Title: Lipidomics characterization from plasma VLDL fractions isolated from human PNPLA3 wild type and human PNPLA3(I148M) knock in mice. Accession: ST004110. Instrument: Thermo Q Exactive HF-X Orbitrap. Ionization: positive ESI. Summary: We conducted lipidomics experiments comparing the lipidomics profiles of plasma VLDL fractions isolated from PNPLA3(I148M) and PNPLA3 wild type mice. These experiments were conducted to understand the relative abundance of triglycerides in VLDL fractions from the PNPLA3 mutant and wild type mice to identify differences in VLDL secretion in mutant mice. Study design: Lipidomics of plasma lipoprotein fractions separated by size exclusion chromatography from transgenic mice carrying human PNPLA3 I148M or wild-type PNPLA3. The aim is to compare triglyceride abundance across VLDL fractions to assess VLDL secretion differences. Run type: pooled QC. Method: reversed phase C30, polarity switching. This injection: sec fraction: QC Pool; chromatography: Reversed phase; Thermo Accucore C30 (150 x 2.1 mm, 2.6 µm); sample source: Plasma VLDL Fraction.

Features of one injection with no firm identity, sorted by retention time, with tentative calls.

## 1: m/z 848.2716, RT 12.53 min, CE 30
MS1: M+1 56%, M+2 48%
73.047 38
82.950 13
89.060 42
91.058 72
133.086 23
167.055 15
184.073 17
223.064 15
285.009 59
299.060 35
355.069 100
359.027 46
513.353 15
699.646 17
Likely siloxane background ion.

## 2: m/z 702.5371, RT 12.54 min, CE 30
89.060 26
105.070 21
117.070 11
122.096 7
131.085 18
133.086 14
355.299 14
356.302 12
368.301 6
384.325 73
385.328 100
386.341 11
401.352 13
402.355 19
By mass alone: 133.086 C6H13O3+, 131.085 C10H11+, 122.096 C8H12N+, 117.070 C9H9+, 105.070 C8H9+, 89.060 C4H9O2+. Possible markers: 89.060 (polyethylene glycol unit). The spectrum may be mixed.

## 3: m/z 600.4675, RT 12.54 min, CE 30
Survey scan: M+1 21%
85.050 7
89.060 100 C4H9O2+
99.044 8 C5H7O2+
125.054 8
133.086 61 C6H13O3+
146.817 7
177.112 13 C8H17O4+
215.071 8
325.336 8
421.786 10
465.662 9
576.691 7
[M+NH4]+ of C30H62O10; probably Polidocanol, CCCCCCCCCCCCOCCOCCOCCOCCOCCOCCOCCOCCOCCO or a near isomer.
Chance of each structure for C30H62O10 [M+NH4]+: Polidocanol, CCCCCCCCCCCCOCCOCCOCCOCCOCCOCCOCCOCCOCCO: 79% | none of these: 21%

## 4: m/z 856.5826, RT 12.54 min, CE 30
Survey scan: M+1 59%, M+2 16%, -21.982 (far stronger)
63.969 7
86.097 62 C5H12N+
103.049 7
128.853 7
131.077 7
135.964 7
146.981 100 C2H5NaO4P+
323.750 7
591.682 7
670.090 8
673.516 56
701.044 10
Likely the lipid PC 40:6 (C48H84NO8P, [M+Na]+).

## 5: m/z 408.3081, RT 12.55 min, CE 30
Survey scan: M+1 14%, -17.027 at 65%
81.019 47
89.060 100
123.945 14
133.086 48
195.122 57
By mass alone: 133.086 C6H13O3+, 89.060 C4H9O2+. Possible markers: 133.086 (polyethylene glycol unit), 89.060 (polyethylene glycol unit).

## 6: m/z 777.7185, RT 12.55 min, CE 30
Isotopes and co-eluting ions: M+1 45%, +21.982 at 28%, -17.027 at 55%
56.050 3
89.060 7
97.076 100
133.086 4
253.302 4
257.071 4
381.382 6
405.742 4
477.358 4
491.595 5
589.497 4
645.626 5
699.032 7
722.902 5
By mass alone: 97.076 C5H9N2+, 89.060 C4H9O2+.

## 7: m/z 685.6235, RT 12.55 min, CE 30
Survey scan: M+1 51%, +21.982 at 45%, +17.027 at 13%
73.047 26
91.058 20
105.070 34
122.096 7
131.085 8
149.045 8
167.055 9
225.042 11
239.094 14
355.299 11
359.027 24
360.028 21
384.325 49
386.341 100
Likely siloxane background ion. A better scan would help confirm this.

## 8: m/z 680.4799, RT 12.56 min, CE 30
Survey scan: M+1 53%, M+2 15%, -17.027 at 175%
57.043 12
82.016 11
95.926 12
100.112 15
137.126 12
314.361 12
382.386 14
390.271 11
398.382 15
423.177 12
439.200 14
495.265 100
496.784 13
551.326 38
Ion formula C42H67NO4P+; adduct and structure open. This ion alone may not settle the call.

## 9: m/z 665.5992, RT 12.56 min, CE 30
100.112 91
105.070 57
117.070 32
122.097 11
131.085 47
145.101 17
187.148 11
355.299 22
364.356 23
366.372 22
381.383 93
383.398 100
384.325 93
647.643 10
By mass alone: 131.085 C10H11+, 122.097 C8H12N+, 117.070 C9H9+, 105.070 C8H9+, 100.112 C6H14N+. The spectrum may be mixed.

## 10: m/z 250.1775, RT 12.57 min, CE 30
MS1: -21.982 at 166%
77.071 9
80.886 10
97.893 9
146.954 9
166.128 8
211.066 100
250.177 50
Ion formula C13H25NNaO2+; adduct and structure open. This ion alone may not settle the call. Much of the strong signal is not assigned to this ion.

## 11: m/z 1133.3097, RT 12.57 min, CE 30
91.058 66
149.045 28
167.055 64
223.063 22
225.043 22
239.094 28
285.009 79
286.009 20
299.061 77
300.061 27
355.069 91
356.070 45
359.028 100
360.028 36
Likely siloxane background ion.

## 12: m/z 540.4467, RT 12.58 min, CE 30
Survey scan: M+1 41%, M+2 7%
85.984 6
89.060 100
111.135 5
126.936 5
133.086 62
163.188 5
177.112 13
208.154 5 C9H22NO4+
211.792 40
333.215 5
343.164 5
540.447 12 C28H62NO8+ (precursor)
[M+NH4]+ of C28H58O8; a weak lead is CCCCCCCCCCCCCCOCCOCCOCCOCCOCCOCCOCCO or something close to it.
Chance of each structure for C28H58O8 [M+NH4]+: CCCCCCCCCCCCCCOCCOCCOCCOCCOCCOCCOCCO: 34% | none of these: 66%

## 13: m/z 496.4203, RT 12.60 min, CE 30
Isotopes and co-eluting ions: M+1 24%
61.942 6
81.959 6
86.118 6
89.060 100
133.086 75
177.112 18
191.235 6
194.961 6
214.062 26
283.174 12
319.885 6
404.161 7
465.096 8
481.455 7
[M+NH4]+ of C26H54O7; a weak lead is 3,6,9,12,15,18-Hexaoxadotriacontan-1-ol, CCCCCCCCCCCCCCOCCOCCOCCOCCOCCOCCO or something close to it. Likely class: Organooxygen compounds.
Chance of each structure for C26H54O7 [M+NH4]+: 3,6,9,12,15,18-Hexaoxadotriacontan-1-ol, CCCCCCCCCCCCCCOCCOCCOCCOCCOCCOCCO: 27% | none of these: 73%

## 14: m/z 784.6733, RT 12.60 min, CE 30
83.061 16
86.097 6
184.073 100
By mass alone: 86.097 C5H12N+, 83.061 C4H7N2+. The spectrum may be mixed.

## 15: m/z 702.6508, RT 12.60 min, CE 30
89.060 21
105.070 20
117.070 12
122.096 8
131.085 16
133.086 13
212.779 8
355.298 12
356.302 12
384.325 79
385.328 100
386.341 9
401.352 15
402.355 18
By mass alone: 133.086 C6H13O3+, 131.085 C10H11+, 122.096 C8H12N+, 117.070 C9H9+, 105.070 C8H9+, 89.060 C4H9O2+. Possible markers: 89.060 (polyethylene glycol unit). The spectrum may be mixed.

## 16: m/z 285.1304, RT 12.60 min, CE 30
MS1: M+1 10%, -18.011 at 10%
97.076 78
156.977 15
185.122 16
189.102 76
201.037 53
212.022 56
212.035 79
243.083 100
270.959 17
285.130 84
Mass differences fit C3H6 to 243.083.

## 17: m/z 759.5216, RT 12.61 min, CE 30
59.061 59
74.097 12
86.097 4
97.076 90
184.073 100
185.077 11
By mass alone: 97.076 C5H9N2+, 74.097 C4H12N+. The spectrum may be mixed.

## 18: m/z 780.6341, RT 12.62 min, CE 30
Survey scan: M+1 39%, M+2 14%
60.081 5 C3H10N+
86.097 7 C5H12N+
97.076 7
104.107 100 C5H14NO+
116.107 3
132.102 27 C6H14NO2+
146.982 6
178.107 4 C7H16NO4+
184.073 5
482.952 3
498.378 4 C28H52NO6+
685.936 3
698.920 5
780.634 16 C46H86NO8+ (precursor)
Likely formula C46H86NO8 ([M]+, ion C46H86NO8+). Likely class: Glycerolipids.

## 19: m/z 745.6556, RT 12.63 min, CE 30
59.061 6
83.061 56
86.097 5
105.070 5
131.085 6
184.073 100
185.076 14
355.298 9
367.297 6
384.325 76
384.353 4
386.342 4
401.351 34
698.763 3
By mass alone: 131.085 C10H11+, 105.070 C8H9+, 83.061 C4H7N2+.

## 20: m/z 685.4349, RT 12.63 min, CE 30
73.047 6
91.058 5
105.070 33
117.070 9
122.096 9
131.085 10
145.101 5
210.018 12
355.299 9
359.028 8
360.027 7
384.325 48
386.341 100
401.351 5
Likely siloxane background ion. A better scan would help confirm this. The spectrum may be mixed.

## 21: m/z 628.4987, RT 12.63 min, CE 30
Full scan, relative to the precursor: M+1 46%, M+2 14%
63.073 8
73.047 8
87.044 9 C4H7O2+
89.060 100 C4H9O2+
133.086 75 C6H13O3+
162.006 10
177.112 11 C8H17O4+
283.776 9
287.864 8
290.784 9
301.198 8
360.736 9
396.114 8
489.257 8
Tentative composition C32H70NO10+. The call may need more than this one scan.
Chance of each structure for C32H66O10 [M+NH4]+: CCCCCCCCOCC(C)OCC(C)OCC(C)OCC(C)OCC(C)OCC(C)OCCOCCOCCO (in silico): 15% | none of these: 85%

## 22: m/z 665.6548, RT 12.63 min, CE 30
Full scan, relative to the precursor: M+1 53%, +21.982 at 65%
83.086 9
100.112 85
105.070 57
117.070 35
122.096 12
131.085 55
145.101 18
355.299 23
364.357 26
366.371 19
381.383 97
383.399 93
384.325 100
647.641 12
Likely formula C42H84N2O3 ([M+H]+, ion C42H85N2O3+).

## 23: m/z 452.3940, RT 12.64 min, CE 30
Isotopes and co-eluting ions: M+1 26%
68.954 6
89.060 100
133.086 68
162.105 7
177.112 8
239.149 25 C10H23O6+
260.784 6
303.232 7
[M+NH4]+ of C24H50O6; a weak lead is CCCCCCCCCCCCCCOCCOCCOCCOCCOCCO or something close to it.
Chance of each structure for C24H50O6 [M+NH4]+: CCCCCCCCCCCCCCOCCOCCOCCOCCOCCO: 43% | none of these: 57%

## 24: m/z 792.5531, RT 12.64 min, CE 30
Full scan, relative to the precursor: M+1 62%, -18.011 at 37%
57.070 28 C4H9+
67.055 25 C5H7+
71.086 32 C5H11+
81.070 35 C6H9+
83.086 20 C6H11+
85.102 23 C6H13+
91.055 31 C7H7+
95.086 32 C7H11+
105.070 22 C8H9+
109.101 24 C8H13+
111.092 31
119.085 22 C9H11+
130.159 26 C8H20N+
184.073 100 C5H15NO4P+
Ion formula C45H79NO8P+; adduct and structure open. A better scan would help confirm this.

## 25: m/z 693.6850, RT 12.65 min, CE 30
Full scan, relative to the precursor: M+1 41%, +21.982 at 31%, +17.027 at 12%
55.045 10
60.013 10
97.076 12 C5H9N2+
100.112 91 C6H14N+
148.840 11
161.833 12
204.152 11 C14H20O+•
208.922 11
326.972 13
364.358 16 C24H46NO+
381.383 100
394.403 20
411.431 89 C26H55N2O+
651.990 12
Tentative composition C44H89N2O3+.

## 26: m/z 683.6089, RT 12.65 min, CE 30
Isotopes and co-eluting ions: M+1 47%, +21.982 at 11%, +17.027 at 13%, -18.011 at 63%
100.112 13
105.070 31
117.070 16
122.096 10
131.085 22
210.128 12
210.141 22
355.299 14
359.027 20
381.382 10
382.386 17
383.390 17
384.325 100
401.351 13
Likely siloxane background ion. A better scan would help confirm this.

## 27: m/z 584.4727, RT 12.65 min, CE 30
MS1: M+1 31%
59.005 7
87.044 7 C4H7O2+
89.060 100 C4H9O2+
133.086 77 C6H13O3+
153.011 7
177.112 13 C8H17O4+
242.011 7
265.205 8
289.814 7
351.157 7
473.297 7
[M+NH4]+ of C30H62O9; a weak lead is CCCCCCCCCCCCCCOCCOCCOCCOCCOCCOCCOCCOCCO or something close to it.
Chance of each structure for C30H62O9 [M+NH4]+: CCCCCCCCCCCCCCOCCOCCOCCOCCOCCOCCOCCOCCO: 45% | none of these: 55%

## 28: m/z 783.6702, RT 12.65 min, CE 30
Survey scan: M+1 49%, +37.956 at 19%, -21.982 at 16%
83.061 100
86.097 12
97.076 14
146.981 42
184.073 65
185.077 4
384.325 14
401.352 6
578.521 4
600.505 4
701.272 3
By mass alone: 97.076 C5H9N2+, 86.097 C5H12N+, 83.061 C4H7N2+.

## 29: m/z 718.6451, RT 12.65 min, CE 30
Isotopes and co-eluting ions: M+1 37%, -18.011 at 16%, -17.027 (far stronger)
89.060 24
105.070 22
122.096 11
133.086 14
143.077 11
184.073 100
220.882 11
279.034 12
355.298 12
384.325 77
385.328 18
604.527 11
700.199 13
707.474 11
By mass alone: 133.086 C6H13O3+, 122.096 C8H12N+, 105.070 C8H9+, 89.060 C4H9O2+. Possible markers: 89.060 (polyethylene glycol unit).
